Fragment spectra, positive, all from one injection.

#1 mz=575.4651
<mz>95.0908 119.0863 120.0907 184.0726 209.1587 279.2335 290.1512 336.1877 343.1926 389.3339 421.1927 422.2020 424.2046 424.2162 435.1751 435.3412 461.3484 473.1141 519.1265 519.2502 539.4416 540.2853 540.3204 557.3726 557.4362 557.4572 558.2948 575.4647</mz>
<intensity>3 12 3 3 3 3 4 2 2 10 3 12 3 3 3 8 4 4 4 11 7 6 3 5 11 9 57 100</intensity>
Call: Tentative composition C36H63O5+. A better scan would help confirm this. RT 108 s.

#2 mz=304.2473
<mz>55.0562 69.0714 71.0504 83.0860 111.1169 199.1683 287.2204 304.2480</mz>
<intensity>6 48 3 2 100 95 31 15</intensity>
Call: Likely 2,2,4-Trimethyl-1,3-pentadienol diisobutyrate, CC(C)C(=O)OCC(C)(C)C(OC(=O)C(C)C)C(C)C (C16H30O4, [M+NH4]+). Estimated probability 0.89. RT 99 s.
Assigned peaks: 304.2480 C16H34NO4+ precursor | 287.2204 C16H31O4+ (loss of NH3) | 199.1683 C12H23O2+ (loss of C4H11NO2) | 111.1169 C8H15+ (loss of C8H19NO4)
Possible structures for C16H30O4 [M+NH4]+ (probability): 2,2,4-Trimethyl-1,3-pentadienol diisobutyrate, CC(C)C(=O)OCC(C)(C)C(OC(=O)C(C)C)C(C)C, p=0.89 | not listed, p=0.11

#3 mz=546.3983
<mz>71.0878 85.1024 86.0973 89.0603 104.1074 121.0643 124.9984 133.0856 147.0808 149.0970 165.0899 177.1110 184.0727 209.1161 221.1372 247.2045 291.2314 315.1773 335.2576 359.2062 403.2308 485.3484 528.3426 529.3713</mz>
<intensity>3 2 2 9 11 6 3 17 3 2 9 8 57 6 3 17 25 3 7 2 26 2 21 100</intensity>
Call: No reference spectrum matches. Formula: undetermined. By mass alone: 104.1074 C5H14NO+, 89.0603 C4H9O2+. RT 92 s.

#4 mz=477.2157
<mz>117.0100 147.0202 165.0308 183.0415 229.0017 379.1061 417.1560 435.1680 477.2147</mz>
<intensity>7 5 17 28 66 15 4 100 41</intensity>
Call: Tentative composition C22H39O7P2+. Estimated probability 0.74. RT 107 s.
Assigned peaks: 477.2147 C22H39O7P2+ precursor | 435.1680 C19H33O7P2+ (loss of C3H6) | 417.1560 C19H31O6P2+ (loss of C3H8O) | 379.1061 C15H25O7P2+ (loss of C7H14) | 229.0017 C5H11O6P2+ | 165.0308 C5H10O4P+ | 147.0202 C5H8O3P+

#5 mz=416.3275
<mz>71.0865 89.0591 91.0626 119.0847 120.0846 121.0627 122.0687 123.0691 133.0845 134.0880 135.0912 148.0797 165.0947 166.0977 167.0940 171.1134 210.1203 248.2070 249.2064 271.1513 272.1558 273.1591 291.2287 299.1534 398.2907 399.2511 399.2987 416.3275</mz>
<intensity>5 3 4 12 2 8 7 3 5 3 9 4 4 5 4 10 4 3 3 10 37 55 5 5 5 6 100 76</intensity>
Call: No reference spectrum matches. Formula: undetermined. By mass alone: 135.0912 C8H11N2+, 71.0865 C5H11+. RT 94 s.

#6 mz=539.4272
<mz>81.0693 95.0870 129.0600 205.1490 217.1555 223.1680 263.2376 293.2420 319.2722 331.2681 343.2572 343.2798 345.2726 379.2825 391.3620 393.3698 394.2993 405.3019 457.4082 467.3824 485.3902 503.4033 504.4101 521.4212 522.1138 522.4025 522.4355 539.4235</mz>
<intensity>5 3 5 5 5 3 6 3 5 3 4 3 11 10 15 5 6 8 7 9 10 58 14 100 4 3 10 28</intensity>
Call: Tentative composition C32H59O6+. A better scan would help confirm this. RT 95 s.

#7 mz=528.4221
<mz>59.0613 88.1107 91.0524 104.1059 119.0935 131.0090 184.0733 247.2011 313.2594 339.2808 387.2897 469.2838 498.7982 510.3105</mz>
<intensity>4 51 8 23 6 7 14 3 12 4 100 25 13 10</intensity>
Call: Tentative composition C30H58NO6+. This spectrum alone may not be enough to confirm it. RT 95 s.

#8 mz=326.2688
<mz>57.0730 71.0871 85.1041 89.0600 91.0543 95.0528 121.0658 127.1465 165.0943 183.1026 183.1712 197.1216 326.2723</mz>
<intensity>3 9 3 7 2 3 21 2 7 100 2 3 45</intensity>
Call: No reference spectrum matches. Candidate ion formulas, none certain: C19H36NO3+ (48% of fragment height). Top candidate: [M+H]+ of C19H35NO3. Assuming C19H36NO3+: peaks explained: 183.1026 C10H15O3+, 121.0658 C8H9O+. RT 96 s.

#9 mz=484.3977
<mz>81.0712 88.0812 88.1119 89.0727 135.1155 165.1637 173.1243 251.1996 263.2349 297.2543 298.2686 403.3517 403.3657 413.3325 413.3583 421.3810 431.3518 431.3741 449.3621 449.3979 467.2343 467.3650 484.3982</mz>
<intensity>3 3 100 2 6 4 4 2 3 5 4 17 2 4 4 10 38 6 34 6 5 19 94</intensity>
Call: Tentative composition C28H54NO5+. A better scan would help confirm this. Estimated probability 0.77. RT 94 s.
Assigned peaks: 484.3982 C28H54NO5+ precursor | 449.3621 C28H49O4+ (loss of H2O + NH3) | 431.3741 C25H51O5+ (loss of C3H3N) | 431.3518 C28H47O3+ (loss of 2 H2O + NH3) | 135.1155 C10H15+ | 88.1119 C5H14N+

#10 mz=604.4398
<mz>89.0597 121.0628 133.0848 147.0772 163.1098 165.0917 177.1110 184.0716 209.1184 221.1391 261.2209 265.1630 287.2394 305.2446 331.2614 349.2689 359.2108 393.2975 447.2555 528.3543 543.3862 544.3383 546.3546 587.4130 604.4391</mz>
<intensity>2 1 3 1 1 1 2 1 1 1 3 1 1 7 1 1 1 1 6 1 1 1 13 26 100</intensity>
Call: Tentative composition C32H62NO9+. Estimated probability 0.59. RT 95 s.
Assigned peaks: 604.4391 C32H62NO9+ precursor | 587.4130 C32H59O9+ (loss of NH3) | 447.2555 C22H39O9+ (loss of C10H23N) | 261.2209 C18H29O+ | 209.1184 C12H17O3+ | 165.0917 C10H13O2+
Possible structures for C32H58O9 [M+NH4]+ (probability): CCCCCCCCCCc1ccc(OCCOCCOCCOCCOCCOCCOCCOCCO)cc1 (in silico), p=0.17 | not listed, p=0.83

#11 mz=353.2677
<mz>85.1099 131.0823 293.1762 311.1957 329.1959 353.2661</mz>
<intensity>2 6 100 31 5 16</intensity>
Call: Tentative composition C21H37O4+. This ion alone may not settle the call. Much of the strong signal is not assigned to this ion. RT 96 s.

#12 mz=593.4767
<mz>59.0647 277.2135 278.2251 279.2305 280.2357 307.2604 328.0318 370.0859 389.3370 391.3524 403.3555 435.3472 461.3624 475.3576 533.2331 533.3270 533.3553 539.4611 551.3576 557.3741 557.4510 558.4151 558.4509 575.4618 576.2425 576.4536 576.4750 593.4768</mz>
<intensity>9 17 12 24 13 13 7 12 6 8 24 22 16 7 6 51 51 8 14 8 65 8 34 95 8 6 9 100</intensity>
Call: Composition C36H65O6+; not identified further. A better scan would help confirm this. RT 111 s.

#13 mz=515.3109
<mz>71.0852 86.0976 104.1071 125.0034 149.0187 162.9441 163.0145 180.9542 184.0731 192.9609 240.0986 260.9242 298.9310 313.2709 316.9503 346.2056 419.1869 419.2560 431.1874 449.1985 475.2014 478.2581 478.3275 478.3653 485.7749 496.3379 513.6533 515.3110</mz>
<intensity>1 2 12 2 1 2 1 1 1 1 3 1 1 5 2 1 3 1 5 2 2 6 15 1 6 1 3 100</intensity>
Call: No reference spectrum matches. Formula: undetermined. By mass alone: 104.1071 C5H14NO+, 71.0852 C5H11+. RT 97 s.

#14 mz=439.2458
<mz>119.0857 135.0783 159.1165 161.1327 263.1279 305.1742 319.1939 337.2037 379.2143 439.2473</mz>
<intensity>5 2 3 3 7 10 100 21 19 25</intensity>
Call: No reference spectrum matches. Candidate ion formulas, none certain: C28H31N4O+ (97% of fragment height). RT 109 s.

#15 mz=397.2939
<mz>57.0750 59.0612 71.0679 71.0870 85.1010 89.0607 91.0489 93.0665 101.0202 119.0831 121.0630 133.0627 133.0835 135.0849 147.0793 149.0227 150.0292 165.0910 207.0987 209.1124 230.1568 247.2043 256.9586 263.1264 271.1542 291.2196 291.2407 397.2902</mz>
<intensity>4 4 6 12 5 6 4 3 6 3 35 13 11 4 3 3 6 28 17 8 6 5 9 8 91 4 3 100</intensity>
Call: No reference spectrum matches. Formula: undetermined. By mass alone: 89.0607 C4H9O2+, 85.1010 C6H13+. RT 94 s.

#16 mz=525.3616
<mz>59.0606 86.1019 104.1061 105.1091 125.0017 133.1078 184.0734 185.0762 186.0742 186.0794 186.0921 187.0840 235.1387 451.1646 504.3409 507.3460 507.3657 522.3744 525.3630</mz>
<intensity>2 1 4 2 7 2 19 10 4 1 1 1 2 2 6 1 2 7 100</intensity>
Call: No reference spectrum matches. Formula: undetermined. By mass alone: 104.1061 C5H14NO+, 59.0606 C2H7N2+. RT 110 s.

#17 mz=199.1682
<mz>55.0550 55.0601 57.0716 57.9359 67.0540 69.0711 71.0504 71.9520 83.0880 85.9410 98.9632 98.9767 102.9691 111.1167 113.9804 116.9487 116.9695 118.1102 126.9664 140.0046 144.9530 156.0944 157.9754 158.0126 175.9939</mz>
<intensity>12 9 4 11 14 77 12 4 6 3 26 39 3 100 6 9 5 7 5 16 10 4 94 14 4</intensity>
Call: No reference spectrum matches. Formula: undetermined. By mass alone: 111.1167 C8H15+, 67.0540 C5H7+, 55.0550 C4H7+. RT 99 s.

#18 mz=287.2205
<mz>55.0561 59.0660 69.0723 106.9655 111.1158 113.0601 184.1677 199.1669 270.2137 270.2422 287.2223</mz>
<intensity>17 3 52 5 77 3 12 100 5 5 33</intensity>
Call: Composition C16H31O4+; not identified further. This ion alone may not settle the call. Much of the strong signal is not assigned to this ion. RT 99 s.

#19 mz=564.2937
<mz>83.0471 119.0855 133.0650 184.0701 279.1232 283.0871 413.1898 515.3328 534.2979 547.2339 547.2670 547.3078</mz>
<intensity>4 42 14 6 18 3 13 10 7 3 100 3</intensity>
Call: Tentative composition C33H42NO7+. Estimated probability 0.57. RT 93 s.
Assigned peaks: 547.2670 C33H39O7+ (loss of NH3) | 279.1232 C15H19O5+ | 133.0650 C9H9O+ | 119.0855 C9H11+

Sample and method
Sample origin: Homo sapiens
Study design: Plasma lipidomics of patients with metabolic syndrome across several clinic visits, compared with control subjects. Pooled plasma, experiment pools and lipid standards serve as quality controls.
Clinical group: metabolic syndrome
Material: plasma
Time: visit 1
Project: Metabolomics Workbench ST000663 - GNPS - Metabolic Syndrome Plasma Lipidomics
